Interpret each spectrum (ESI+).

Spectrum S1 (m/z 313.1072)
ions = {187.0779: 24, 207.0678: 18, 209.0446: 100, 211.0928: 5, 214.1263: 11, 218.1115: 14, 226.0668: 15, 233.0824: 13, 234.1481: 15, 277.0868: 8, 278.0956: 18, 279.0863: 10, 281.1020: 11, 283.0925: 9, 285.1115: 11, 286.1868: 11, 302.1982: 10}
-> Tentative composition C18H17O5+. tR 309 s.

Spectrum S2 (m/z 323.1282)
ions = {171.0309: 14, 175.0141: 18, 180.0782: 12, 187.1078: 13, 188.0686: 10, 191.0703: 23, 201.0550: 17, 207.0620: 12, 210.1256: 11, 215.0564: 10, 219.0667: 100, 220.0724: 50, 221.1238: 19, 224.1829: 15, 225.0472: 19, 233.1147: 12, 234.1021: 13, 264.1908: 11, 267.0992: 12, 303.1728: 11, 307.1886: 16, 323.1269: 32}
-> Tentative composition C20H19O4+. tR 311 s.

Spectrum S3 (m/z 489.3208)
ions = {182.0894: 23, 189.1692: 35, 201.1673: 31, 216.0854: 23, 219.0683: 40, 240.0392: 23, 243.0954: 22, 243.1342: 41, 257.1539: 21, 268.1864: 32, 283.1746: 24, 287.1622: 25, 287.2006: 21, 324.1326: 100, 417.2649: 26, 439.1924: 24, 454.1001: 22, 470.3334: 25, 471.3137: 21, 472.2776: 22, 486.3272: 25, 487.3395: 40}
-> Tentative composition C29H45O6+. A better scan would help confirm this. Some main peaks are unassigned, so the spectrum may be mixed. tR 311 s.

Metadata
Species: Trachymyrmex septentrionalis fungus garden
Instrument: maXis
Study design: Fungus garden samples from the ant Trachymyrmex septentrionalis were collected at several sites and extracted for untargeted LC-MS/MS. The data serve as a test set for the Network Annotation Propagation tool, with no experimental comparison.
Material: fungus garden
Method: C18 reversed phase, ESI, maXis Q-TOF
Extract: dichloromethane/methanol
Dataset: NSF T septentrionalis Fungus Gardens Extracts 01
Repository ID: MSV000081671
